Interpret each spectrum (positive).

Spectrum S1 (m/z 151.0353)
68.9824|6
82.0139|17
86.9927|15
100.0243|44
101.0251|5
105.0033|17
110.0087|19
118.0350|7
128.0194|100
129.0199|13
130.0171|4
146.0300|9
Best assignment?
Probably not a sample metabolite as such: magnesium adduct ion, MgC5H7N2O2+. Confidence 0.79. It comes off at 2.3 min.

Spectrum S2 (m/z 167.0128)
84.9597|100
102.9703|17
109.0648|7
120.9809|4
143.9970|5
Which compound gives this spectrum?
Likely inorganic or metal-containing ion. Confidence 0.80. It comes off at 2.4 min.

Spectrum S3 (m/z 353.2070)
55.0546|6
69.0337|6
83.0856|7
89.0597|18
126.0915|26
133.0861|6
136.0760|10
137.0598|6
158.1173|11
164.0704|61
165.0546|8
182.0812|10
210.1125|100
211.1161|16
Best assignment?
Ranked ion formulas (unconfirmed): C18H29N2O5+ 0.61. The first would be C18H28N2O5 as [M+H]+. Under C18H29N2O5+: fragments: 210.1125 C11H16NO3+, 182.0812 C9H12NO3+, 165.0546 C9H9O3+, 164.0704 C9H10NO2+, 158.1173 C8H16NO2+, 137.0598 C8H9O2+, 136.0760 C8H10NO+, 126.0915 C7H12NO+, 83.0856 C6H11+, 69.0337 C4H5O+, 55.0546 C4H7+. It comes off at 2.7 min.

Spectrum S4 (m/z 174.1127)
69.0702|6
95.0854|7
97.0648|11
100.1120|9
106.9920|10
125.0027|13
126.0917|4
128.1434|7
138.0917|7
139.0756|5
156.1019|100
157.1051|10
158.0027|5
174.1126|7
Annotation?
Likely formula C8H15NO3 ([M+H]+, ion C8H16NO3+). Confidence 0.79. It comes off at 2.3 min.
Annotated peaks: 174.1126 C8H16NO3+ precursor | 156.1019 C8H14NO2+ loss of H2O | 139.0756 C8H11O2+ loss of H2O + NH3 | 138.0917 C8H12NO+ loss of 2 H2O | 126.0917 C7H12NO+ loss of CH4O2 | 100.1120 C6H14N+ loss of C2H2O3 | 97.0648 C6H9O+ loss of C2H7NO2 | 95.0854 C7H11+ loss of CH5NO3 | 69.0702 C5H9+
Candidates for C8H15NO3 [M+H]+, with the chance of each: 8-amino-3-oxooctanoic acid, NCCCCCC(=O)CC(=O)O: 0.10 | none of these: 0.90

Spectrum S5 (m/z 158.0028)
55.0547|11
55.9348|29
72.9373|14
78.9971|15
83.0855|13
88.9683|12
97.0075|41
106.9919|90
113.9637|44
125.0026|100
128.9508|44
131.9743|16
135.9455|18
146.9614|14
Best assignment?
Unassigned. It comes off at 2.7 min.

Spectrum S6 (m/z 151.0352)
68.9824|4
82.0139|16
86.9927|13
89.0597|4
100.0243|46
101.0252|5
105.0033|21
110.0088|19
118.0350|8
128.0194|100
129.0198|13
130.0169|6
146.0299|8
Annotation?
Probably not a sample metabolite as such: magnesium adduct ion, MgC5H7N2O2+. Confidence 0.79. It comes off at 2.7 min.

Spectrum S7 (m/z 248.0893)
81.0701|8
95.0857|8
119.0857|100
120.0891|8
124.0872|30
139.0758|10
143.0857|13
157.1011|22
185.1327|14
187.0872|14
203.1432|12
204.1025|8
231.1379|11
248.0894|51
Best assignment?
Ion formula probably C11H15NNaO4+. This ion alone may not settle the call. It comes off at 2.8 min.

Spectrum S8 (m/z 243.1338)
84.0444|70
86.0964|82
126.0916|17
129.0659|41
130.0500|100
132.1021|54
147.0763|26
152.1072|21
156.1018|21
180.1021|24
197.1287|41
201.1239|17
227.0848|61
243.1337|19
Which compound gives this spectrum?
Likely formula C11H18N2O4 ([M+H]+, ion C11H19N2O4+). Class: Carboxylic acids and derivatives. Confidence 0.86. It comes off at 2.4 min.
Annotated peaks: 243.1337 C11H19N2O4+ precursor | 201.1239 C9H17N2O3+ loss of C2H2O | 197.1287 C10H17N2O2+ loss of CH2O2 | 180.1021 C10H14NO2+ loss of CH5NO2 | 156.1018 C8H14NO2+ loss of C3H5NO2 | 152.1072 C9H14NO+ loss of C2H5NO3 | 147.0763 C5H11N2O3+ loss of C6H8O | 132.1021 C6H14NO2+ | 130.0500 C5H8NO3+ | 129.0659 C5H9N2O2+ | 126.0916 C7H12NO+ | 86.0964 C5H12N+ | 84.0444 C4H6NO+
Candidates for C11H18N2O4 [M+H]+, with the chance of each: 5-amino-2-(hex-2-enoylamino)-5-oxopentanoic acid, CCCC=CC(=O)NC(CCC(N)=O)C(=O)O (in silico): 0.13 | none of these: 0.87

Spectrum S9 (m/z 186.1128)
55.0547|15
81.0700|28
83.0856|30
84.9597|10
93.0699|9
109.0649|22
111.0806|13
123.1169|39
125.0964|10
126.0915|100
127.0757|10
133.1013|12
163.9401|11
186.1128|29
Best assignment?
Ion formula probably C9H16NO3+. Confidence 0.63. It comes off at 2.9 min.
Annotated peaks: 186.1128 C9H16NO3+ precursor | 127.0757 C7H11O2+ loss of C2H5NO | 126.0915 C7H12NO+ loss of C2H4O2 | 125.0964 C8H13O+ loss of CH3NO2 | 111.0806 C7H11O+ loss of C2H5NO2 | 109.0649 C7H9O+ loss of C2H7NO2 | 93.0699 C7H9+ loss of C2H7NO3 | 83.0856 C6H11+ | 81.0700 C6H9+ | 55.0547 C4H7+
Candidates for C9H15NO3 [M+H]+, with the chance of each: (3,3-diethyl-4-oxoazetidin-2-yl) acetate, CCC1(CC)C(=O)NC1OC(C)=O: 0.14 | none of these: 0.86

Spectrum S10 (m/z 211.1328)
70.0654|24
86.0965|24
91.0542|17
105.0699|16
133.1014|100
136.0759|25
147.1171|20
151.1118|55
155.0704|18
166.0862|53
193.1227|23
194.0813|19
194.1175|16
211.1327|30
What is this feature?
Neutral losses: H2O to 193.1227, C4H8 to 155.0704, C2H4O2 to 151.1118, CH2O2 + H2O to 147.1171. Small ions: 155.0704 C8H11O3+, 151.1118 C10H15O+, 147.1171 C11H15+, 136.0759 C8H10NO+, 133.1014 C10H13+, 105.0699 C8H9+, 91.0542 C7H7+, 86.0965 C5H12N+. Often a marker: 136.0759 (tyrosine immonium), 91.0542 (benzyl or tropylium), 86.0965 (leucine or isoleucine immonium); isomers are possible. It comes off at 2.5 min.

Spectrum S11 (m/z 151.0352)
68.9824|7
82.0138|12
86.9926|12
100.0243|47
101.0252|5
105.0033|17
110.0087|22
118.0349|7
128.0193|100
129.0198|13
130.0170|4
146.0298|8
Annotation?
Probably not a sample metabolite as such: magnesium adduct ion, MgC5H7N2O2+. Confidence 0.79. It comes off at 3.2 min.

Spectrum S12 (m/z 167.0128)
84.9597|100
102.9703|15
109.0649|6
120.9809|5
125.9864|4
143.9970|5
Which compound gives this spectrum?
Likely inorganic or metal-containing ion. Confidence 0.80. It comes off at 2.6 min.

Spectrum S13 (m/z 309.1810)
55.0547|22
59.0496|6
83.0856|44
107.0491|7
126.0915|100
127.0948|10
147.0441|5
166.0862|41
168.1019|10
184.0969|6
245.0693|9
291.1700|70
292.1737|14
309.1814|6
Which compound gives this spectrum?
Ion formula probably C16H25N2O4+. A better scan would help confirm this. Confidence 0.81. It comes off at 3.1 min.
Annotated peaks: 309.1814 C16H25N2O4+ precursor | 291.1700 C16H23N2O3+ loss of H2O | 184.0969 C9H14NO3+ | 168.1019 C9H14NO2+ | 166.0862 C9H12NO2+ | 147.0441 C9H7O2+ | 126.0915 C7H12NO+ | 107.0491 C7H7O+ | 83.0856 C6H11+ | 59.0496 C3H7O+ | 55.0547 C4H7+

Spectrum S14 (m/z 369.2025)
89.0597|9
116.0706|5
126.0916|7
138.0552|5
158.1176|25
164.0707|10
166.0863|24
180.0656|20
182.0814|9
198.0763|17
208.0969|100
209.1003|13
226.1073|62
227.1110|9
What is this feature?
Ranked ion formulas (unconfirmed): C18H29N2O6+ 0.11. Small ions: 166.0863 C9H12NO2+, 158.1176 C8H16NO2+, 126.0916 C7H12NO+, 89.0597 C4H9O2+. It comes off at 2.8 min.

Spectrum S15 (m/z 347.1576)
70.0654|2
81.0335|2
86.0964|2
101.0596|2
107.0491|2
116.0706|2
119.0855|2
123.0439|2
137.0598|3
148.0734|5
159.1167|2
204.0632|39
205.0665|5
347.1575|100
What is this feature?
Ion formula probably C16H24N2NaO5+. A better scan would help confirm this. Confidence 0.73. It comes off at 2.7 min.
Annotated peaks: 347.1575 C16H24N2NaO5+ precursor | 204.0632 C9H11NNaO3+ | 159.1167 C12H15+ | 148.0734 C7H11NNaO+ | 137.0598 C8H9O2+ | 123.0439 C7H7O2+ | 119.0855 C9H11+ | 116.0706 C5H10NO2+ | 107.0491 C7H7O+ | 101.0596 C5H9O2+ | 86.0964 C5H12N+ | 81.0335 C5H5O+ | 70.0654 C4H8N+

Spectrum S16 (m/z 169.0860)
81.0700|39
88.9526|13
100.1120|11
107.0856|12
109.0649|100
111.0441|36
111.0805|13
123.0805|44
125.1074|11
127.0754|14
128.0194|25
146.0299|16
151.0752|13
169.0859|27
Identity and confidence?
Likely formula C9H12O3 ([M+H]+, ion C9H13O3+). Confidence 0.80. It comes off at 2.2 min.
Annotated peaks: 169.0859 C9H13O3+ precursor | 151.0752 C9H11O2+ loss of H2O | 127.0754 C7H11O2+ loss of C2H2O | 123.0805 C8H11O+ loss of CH2O2 | 111.0805 C7H11O+ loss of C2H2O2 | 111.0441 C6H7O2+ loss of C3H6O | 109.0649 C7H9O+ loss of C2H4O2 | 107.0856 C8H11+ loss of CH2O3 | 81.0700 C6H9+ loss of C3H4O3
Candidates for C9H12O3 [M+H]+, with the chance of each: 3-methyl-2-(3-oxobutyl)-2H-furan-5-one, CC(=O)CCC1OC(=O)C=C1C: 0.13 | 3,5-dimethyl-5-(2-oxopropyl)furan-2-one, CC(=O)CC1(C)C=C(C)C(=O)O1: 0.05 | CC(=O)CCC1=C(C)COC1=O (in silico): 0.04 | none of these: 0.78

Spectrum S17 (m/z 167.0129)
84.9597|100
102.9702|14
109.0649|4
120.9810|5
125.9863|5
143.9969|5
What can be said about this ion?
Likely inorganic or metal-containing ion. Confidence 0.80. It comes off at 2.8 min.

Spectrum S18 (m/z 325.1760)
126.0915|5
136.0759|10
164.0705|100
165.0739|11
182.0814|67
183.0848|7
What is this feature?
Ion formula probably C16H25N2O5+. The call may need more than this one scan. Confidence 0.63. It comes off at 2.9 min.
Annotated peaks: 182.0814 C9H12NO3+ | 164.0705 C9H10NO2+ | 136.0759 C8H10NO+ | 126.0915 C7H12NO+

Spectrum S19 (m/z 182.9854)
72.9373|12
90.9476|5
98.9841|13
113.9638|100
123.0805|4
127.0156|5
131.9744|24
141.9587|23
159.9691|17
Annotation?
Likely inorganic or metal-containing ion. Confidence 0.80. It comes off at 3.1 min.

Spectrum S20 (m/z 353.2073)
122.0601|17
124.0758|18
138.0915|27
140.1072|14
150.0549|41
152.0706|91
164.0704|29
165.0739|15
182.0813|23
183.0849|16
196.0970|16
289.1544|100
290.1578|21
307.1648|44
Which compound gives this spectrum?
Ion formula probably C18H29N2O5+. This ion alone may not settle the call. Confidence 0.80. It comes off at 3.1 min.
Annotated peaks: 307.1648 C16H23N2O4+ loss of C2H6O | 289.1544 C16H21N2O3+ loss of C2H8O2 | 196.0970 C10H14NO3+ | 182.0813 C9H12NO3+ | 164.0704 C9H10NO2+ | 152.0706 C8H10NO2+ | 150.0549 C8H8NO2+ | 140.1072 C8H14NO+ | 138.0915 C8H12NO+ | 124.0758 C7H10NO+ | 122.0601 C7H8NO+

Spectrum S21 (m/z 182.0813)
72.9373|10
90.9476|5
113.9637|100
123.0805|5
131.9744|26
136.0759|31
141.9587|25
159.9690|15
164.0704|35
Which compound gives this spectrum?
Ion formula probably C9H12NO3+. Some main peaks are unassigned, so the spectrum may be mixed. It comes off at 2.7 min.

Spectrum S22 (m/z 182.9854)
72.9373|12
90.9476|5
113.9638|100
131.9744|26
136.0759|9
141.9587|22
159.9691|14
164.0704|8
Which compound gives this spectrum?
Likely inorganic or metal-containing ion. Confidence 0.80. It comes off at 2.8 min.

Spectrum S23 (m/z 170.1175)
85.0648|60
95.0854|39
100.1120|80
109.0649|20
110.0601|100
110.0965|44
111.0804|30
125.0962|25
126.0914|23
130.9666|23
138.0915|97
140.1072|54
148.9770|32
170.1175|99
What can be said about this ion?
Likely formula C9H15NO2 ([M+H]+, ion C9H16NO2+). Confidence 0.80. It comes off at 2.2 min.
Annotated peaks: 170.1175 C9H16NO2+ precursor | 140.1072 C8H14NO+ loss of CH2O | 138.0915 C8H12NO+ loss of CH4O | 126.0914 C7H12NO+ loss of C2H4O | 125.0962 C8H13O+ loss of CH3NO | 111.0804 C7H11O+ loss of C2H5NO | 110.0965 C7H12N+ loss of C2H4O2 | 110.0601 C6H8NO+ loss of C3H8O | 109.0649 C7H9O+ loss of C2H7NO | 100.1120 C6H14N+ loss of C3H2O2 | 95.0854 C7H11+ loss of C2H5NO2 | 85.0648 C5H9O+ loss of C4H7NO

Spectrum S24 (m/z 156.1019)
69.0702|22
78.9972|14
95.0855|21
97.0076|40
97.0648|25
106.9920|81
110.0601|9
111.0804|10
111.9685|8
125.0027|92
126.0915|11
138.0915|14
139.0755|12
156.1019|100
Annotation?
Likely formula C8H13NO2 ([M+H]+, ion C8H14NO2+). Some main peaks are unassigned, so the spectrum may be mixed. It comes off at 2.2 min.

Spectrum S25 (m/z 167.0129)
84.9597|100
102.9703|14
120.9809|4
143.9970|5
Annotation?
Likely inorganic or metal-containing ion. Confidence 0.80. It comes off at 3.3 min.

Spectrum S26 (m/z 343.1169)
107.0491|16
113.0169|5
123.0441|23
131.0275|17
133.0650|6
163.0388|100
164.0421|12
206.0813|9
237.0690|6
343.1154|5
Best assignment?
Ion formula probably C19H19O6+. A better scan would help confirm this. Confidence 0.79. It comes off at 3.2 min.
Annotated peaks: 343.1154 C19H19O6+ precursor | 163.0388 C9H7O3+ | 133.0650 C9H9O+ | 123.0441 C7H7O2+ | 107.0491 C7H7O+

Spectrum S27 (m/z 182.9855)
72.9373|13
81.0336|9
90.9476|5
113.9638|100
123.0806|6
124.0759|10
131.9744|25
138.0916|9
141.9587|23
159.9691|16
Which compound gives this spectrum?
Likely inorganic or metal-containing ion. Confidence 0.80. It comes off at 2.5 min.

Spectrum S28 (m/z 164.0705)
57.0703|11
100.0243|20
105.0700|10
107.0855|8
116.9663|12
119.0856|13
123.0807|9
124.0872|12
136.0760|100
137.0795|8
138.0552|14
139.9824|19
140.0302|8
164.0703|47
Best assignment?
Ion formula probably C9H10NO2+. Confidence 0.53. It comes off at 3.2 min.
Annotated peaks: 164.0703 C9H10NO2+ precursor | 138.0552 C7H8NO2+ loss of C2H2 | 136.0760 C8H10NO+ loss of CO | 105.0700 C8H9+ loss of CHNO2

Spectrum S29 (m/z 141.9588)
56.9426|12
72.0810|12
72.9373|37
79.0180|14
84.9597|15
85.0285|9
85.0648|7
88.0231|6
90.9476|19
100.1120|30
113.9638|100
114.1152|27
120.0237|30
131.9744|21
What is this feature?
Probably not a sample metabolite as such: iron adduct ion, FeC3H4NO2+. Confidence 0.97. It comes off at 2.9 min.

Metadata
Source: Homo sapiens
Mass spectrometer: Q Exactive
Preparation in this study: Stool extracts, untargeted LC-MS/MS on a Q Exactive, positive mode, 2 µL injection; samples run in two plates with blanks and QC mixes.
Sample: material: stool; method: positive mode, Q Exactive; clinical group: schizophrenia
Study: Schizophrenia and aging study
Accession: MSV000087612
